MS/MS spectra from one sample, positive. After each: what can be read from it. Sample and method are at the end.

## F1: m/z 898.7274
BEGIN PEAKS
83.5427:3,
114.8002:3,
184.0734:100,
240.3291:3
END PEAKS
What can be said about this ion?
Ion C52H101NO8P+, likely [M+H]+ of C52H100NO8P; structure open. Likely class: Glycerophospholipids. A better scan would help confirm this.
Peaks: m/z 184.0734 C5H15NO4P+

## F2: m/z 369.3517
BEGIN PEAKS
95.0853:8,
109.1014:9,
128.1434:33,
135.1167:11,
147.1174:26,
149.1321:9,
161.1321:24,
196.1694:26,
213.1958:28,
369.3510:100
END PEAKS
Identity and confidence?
The ion is C27H45+. Likely class: Steroids and steroid derivatives.
Peaks: m/z 369.3510 C27H45+ precursor | m/z 161.1321 C12H17+ | m/z 149.1321 C11H17+ | m/z 147.1174 C11H15+ | m/z 135.1167 C10H15+ | m/z 109.1014 C8H13+ | m/z 95.0853 C7H11+

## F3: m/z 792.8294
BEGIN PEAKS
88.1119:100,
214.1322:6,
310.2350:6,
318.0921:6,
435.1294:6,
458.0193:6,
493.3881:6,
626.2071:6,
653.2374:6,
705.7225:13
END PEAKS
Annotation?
Fragments with one fitting formula: 88.1119 C5H14N+. No confident formula. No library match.

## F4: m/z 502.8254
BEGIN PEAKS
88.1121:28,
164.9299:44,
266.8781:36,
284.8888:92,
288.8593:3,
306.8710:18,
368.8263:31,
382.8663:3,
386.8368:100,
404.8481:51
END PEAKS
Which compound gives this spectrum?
Likely inorganic or metal-containing ion.

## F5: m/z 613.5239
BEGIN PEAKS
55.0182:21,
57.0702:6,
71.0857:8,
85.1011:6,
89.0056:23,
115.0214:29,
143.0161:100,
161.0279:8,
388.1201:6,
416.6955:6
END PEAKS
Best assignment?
Fragments with one fitting formula: 85.1011 C6H13+, 71.0857 C5H11+, 57.0702 C4H9+, 55.0182 C3H3O+. No confident formula. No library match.

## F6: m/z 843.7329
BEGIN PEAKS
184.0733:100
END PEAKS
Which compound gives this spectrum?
Probably SM 44:1;O2, C49H99N2O6P, as [M+H]+.
Peaks: m/z 184.0733 C5H15NO4P+

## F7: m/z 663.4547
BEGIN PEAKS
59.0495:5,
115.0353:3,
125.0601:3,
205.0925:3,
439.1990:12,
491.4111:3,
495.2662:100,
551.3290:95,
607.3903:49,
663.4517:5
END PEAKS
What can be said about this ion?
[M+H]+ of C42H63O4P, probably Tris(2,4-di-tert-butylphenyl)phosphate, CC(C)(C)c1ccc(OP(=O)(Oc2ccc(C(C)(C)C)cc2C(C)(C)C)Oc2ccc(C(C)(C)C)cc2C(C)(C)C)c(C(C)(C)C)c1. Likely class: Organic phosphoric acids and derivatives.
Ranked candidates for C42H63O4P [M+H]+: 0.80 Tris(2,4-di-tert-butylphenyl)phosphate, CC(C)(C)c1ccc(OP(=O)(Oc2ccc(C(C)(C)C)cc2C(C)(C)C)Oc2ccc(C(C)(C)C)cc2C(C)(C)C)c(C(C)(C)C)c1 | 0.04 tris(3,5-ditert-butylphenyl) phosphate, CC(C)(C)c1cc(OP(=O)(Oc2cc(C(C)(C)C)cc(C(C)(C)C)c2)Oc2cc(C(C)(C)C)cc(C(C)(C)C)c2)cc(C(C)(C)C)c1 | 0.16 none of these
Peaks: m/z 663.4517 C42H64O4P+ precursor | m/z 607.3903 C38H56O4P+ | m/z 551.3290 C34H48O4P+ | m/z 495.2662 C30H40O4P+ | m/z 59.0495 C3H7O+

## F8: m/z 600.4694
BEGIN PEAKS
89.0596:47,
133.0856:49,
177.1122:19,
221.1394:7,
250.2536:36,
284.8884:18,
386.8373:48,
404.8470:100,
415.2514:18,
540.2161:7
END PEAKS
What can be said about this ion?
The ion is C30H66NO10+.

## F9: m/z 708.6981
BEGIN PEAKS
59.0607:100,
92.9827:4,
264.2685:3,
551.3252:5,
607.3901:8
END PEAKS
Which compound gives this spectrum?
Fragments with one fitting formula: 59.0607 C2H7N2+. Ranked ion formulas (unconfirmed): C44H90N3O3+ 0.19. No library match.

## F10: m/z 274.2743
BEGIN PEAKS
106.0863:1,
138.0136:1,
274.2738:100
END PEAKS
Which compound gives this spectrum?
Ion formula probably C16H36NO2+. A better scan would help confirm this.
Ranked candidates for C16H32O2 [M+NH4]+: 0.25 Palmitic acid, CCCCCCCCCCCCCCCC(=O)O | 0.75 none of these
Peaks: m/z 274.2738 C16H36NO2+ precursor | m/z 106.0863 C4H12NO2+

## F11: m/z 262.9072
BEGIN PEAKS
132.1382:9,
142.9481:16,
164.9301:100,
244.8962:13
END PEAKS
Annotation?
Likely inorganic or metal-containing ion.

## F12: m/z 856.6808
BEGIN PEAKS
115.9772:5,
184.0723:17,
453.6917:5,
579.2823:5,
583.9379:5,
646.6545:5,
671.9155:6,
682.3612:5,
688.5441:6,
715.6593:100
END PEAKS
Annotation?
Ion formula probably C49H95NO8P+. Likely class: Glycerophospholipids.
Peaks: m/z 715.6593 C47H87O4+ | m/z 184.0723 C9H12O4+•

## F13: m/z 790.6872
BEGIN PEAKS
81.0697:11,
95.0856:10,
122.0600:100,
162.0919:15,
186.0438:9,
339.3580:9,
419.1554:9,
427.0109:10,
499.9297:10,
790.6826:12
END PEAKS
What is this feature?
Fragments with one fitting formula: 122.0600 C7H8NO+, 95.0856 C7H11+, 81.0697 C6H9+. No confident formula. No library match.

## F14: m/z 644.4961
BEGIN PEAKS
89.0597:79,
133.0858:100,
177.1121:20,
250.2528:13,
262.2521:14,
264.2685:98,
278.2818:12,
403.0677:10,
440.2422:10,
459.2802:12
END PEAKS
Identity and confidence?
Ion formula probably C32H70NO11+.
Peaks: m/z 459.2802 C20H43O11+ | m/z 264.2685 C18H34N+ | m/z 262.2521 C18H32N+ | m/z 250.2528 C17H32N+ | m/z 177.1121 C8H17O4+ | m/z 133.0858 C6H13O3+ | m/z 89.0597 C4H9O2+

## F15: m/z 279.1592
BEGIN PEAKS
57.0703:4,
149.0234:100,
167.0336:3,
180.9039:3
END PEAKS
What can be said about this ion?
Ion C16H23O4+, likely [M+H]+ of C16H22O4; structure open. Likely class: Benzene and substituted derivatives.
Ranked candidates for C16H22O4 [M+H]+: 0.47 Dibutyl phthalate, CCCCOC(=O)c1ccccc1C(=O)OCCCC | 0.11 Octyl hydrogen phthalate, CCCCCCCCOC(=O)c1ccccc1C(=O)O | 0.07 Diisobutyl phthalate, CC(C)COC(=O)c1ccccc1C(=O)OCC(C)C | 0.04 Butyl isobutyl phthalate, CCCCOC(=O)c1ccccc1C(=O)OCC(C)C | 0.31 none of these
Peaks: m/z 149.0234 C8H5O3+ | m/z 57.0703 C4H9+

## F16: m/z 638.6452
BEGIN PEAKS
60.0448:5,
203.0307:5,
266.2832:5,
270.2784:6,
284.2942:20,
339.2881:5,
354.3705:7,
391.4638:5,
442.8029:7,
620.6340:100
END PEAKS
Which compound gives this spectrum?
Probably Cer 41:0;O2, C41H83NO3, as [M+H]+.
Peaks: m/z 620.6340 C41H82NO2+ | m/z 339.2881 C21H39O3+ | m/z 284.2942 C18H38NO+ | m/z 270.2784 C17H36NO+ | m/z 266.2832 C18H36N+ | m/z 60.0448 C2H6NO+

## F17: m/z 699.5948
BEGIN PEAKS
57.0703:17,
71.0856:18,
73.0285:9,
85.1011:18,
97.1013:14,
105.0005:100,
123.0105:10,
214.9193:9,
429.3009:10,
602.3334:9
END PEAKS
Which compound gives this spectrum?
Ion C42H83O5S+, likely [M+H]+ of C42H82O5S; structure open. Likely class: Carboxylic acids and derivatives.
Ranked candidates for C42H82O5S [M+H]+: 0.30 octadecyl 3-(3-octadecoxy-3-oxopropyl)sulfinylpropanoate, CCCCCCCCCCCCCCCCCCOC(=O)CCS(=O)CCC(=O)OCCCCCCCCCCCCCCCCCC | 0.03 CC(C)CCCCCCCCCCCCCCCOC(=O)CC[S+]([O-])CCC(=O)OCCCCCCCCCCCCCCCC(C)C (in silico) | 0.67 none of these
Peaks: m/z 123.0105 C3H7O3S+ | m/z 105.0005 C3H5O2S+ | m/z 97.1013 C7H13+ | m/z 85.1011 C6H13+ | m/z 73.0285 C3H5O2+ | m/z 71.0856 C5H11+ | m/z 57.0703 C4H9+

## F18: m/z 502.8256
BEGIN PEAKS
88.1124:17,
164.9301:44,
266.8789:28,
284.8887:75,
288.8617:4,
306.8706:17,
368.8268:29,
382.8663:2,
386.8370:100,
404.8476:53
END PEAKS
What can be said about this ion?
Likely inorganic or metal-containing ion.

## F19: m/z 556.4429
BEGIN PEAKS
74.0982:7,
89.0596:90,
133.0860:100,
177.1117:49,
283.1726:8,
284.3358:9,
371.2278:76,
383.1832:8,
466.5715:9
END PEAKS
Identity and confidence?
Likely Octaethylene glycol monododecyl ether, CCCCCCCCCCCCOCCOCCOCCOCCOCCOCCOCCOCCO or a close isomer (C28H58O9, [M+NH4]+). Likely class: Organooxygen compounds.
Ranked candidates for C28H58O9 [M+NH4]+: 0.75 Octaethylene glycol monododecyl ether, CCCCCCCCCCCCOCCOCCOCCOCCOCCOCCOCCOCCO | 0.25 none of these
Peaks: m/z 371.2278 C16H35O9+ | m/z 177.1117 C8H17O4+ | m/z 133.0860 C6H13O3+ | m/z 89.0596 C4H9O2+

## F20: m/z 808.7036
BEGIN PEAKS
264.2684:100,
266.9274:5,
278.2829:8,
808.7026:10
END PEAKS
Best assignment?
Probably HexCer 43:1;O2, C49H95NO8, as [M+H-H2O]+.
Peaks: m/z 808.7026 C49H94NO7+ precursor | m/z 264.2684 C18H34N+

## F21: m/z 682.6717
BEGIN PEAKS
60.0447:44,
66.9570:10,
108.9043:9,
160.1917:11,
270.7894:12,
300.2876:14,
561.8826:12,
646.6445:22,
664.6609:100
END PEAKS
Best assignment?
Neutral losses: H2O to 664.6609. Ranked ion formulas (unconfirmed): C43H88NO4+ 0.92. Top candidate: [M+H]+ of C43H87NO4. Under C43H88NO4+: fragments: 664.6609 C43H86NO3+, 60.0447 C2H6NO+. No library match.

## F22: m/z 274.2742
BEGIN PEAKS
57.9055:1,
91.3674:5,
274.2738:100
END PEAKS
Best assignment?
The ion is C16H36NO2+. A better scan would help confirm this.

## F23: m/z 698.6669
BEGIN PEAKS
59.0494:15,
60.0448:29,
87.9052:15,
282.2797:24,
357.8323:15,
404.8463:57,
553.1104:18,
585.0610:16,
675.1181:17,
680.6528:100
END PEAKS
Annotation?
Fragments with one fitting formula: 60.0448 C2H6NO+, 59.0494 C3H7O+. No confident formula. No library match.

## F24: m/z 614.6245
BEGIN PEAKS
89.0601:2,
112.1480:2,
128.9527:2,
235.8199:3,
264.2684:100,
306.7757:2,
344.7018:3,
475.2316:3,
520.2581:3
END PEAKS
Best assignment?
Tentatively the lipid Cer 42:1;O2 (C42H83NO3, [M+H-2H2O]+). Another ion of the same compound would help confirm this.
Peaks: m/z 264.2684 C18H34N+

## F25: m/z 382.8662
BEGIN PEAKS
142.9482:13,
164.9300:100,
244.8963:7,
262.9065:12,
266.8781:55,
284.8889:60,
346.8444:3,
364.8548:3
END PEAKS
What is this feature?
Likely inorganic or metal-containing ion.

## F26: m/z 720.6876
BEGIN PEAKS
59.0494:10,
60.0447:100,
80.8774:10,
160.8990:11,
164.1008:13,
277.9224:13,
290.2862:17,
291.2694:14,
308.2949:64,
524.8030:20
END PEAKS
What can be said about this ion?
Ranked ion formulas (unconfirmed): C46H90NO4+ 0.76. Under C46H90NO4+: main product ions: 308.2949 C20H38NO+, 291.2694 C20H35O+, 60.0447 C2H6NO+, 59.0494 C3H7O+. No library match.

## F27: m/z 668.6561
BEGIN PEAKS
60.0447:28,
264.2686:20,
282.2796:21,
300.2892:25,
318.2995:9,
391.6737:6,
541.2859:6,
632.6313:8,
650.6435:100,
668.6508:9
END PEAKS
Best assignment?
Tentatively the lipid Cer 42:0;O3 (C42H85NO4, [M+H]+).
Peaks: m/z 668.6508 C42H86NO4+ precursor | m/z 650.6435 C42H84NO3+ | m/z 318.2995 C18H40NO3+ | m/z 300.2892 C18H38NO2+ | m/z 282.2796 C18H36NO+ | m/z 264.2686 C18H34N+ | m/z 60.0447 C2H6NO+

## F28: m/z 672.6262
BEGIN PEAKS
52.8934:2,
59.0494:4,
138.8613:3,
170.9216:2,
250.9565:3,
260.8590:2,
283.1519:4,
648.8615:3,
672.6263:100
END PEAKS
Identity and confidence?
The ion is C42H83NNaO3+. Another ion of the same compound would help confirm this.

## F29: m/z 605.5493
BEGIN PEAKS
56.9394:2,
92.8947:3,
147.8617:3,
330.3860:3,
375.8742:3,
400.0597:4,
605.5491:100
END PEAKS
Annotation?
The ion is C37H74NaO4+. Another ion of the same compound would help confirm this.

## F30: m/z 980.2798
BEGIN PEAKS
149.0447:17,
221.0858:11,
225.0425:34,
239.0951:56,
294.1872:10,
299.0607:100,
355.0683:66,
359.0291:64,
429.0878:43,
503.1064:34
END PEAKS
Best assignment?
Likely siloxane background ion.

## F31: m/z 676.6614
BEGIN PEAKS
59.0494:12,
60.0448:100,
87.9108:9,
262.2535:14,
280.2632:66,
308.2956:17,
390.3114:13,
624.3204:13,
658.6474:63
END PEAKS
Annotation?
Ion C44H86NO3+, likely [M+H]+ of C44H85NO3; structure open.
Peaks: m/z 658.6474 C44H84NO2+ | m/z 308.2956 C20H38NO+ | m/z 280.2632 C18H34NO+ | m/z 262.2535 C18H32N+ | m/z 60.0448 C2H6NO+ | m/z 59.0494 C3H7O+

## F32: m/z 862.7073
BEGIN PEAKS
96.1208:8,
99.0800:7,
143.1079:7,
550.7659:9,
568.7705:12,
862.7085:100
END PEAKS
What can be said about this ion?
The ion is C50H97NNaO8+. Another ion of the same compound would help confirm this.

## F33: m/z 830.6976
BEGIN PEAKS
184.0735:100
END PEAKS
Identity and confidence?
Probably PC O-40:1, C48H96NO7P, as [M+H]+.
Peaks: m/z 184.0735 C5H15NO4P+

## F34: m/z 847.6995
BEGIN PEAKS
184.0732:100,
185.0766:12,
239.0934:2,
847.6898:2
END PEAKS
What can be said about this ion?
Probably PC 40:0, C48H96NO8P, as [M+H]+. The selected precursor is its M+1 isotope peak.

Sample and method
Sample origin: Homo sapiens
Instrument: Thermo Q Exactive Orbitrap
Study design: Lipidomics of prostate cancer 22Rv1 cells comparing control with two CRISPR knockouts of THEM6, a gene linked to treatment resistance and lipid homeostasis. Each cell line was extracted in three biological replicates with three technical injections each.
Strain: 22Rv1
Material: prostate cancer cells
Extract: butanol-methanol 1:1
Genotype: THEM6 knockout 1 (CRISPR)
Sample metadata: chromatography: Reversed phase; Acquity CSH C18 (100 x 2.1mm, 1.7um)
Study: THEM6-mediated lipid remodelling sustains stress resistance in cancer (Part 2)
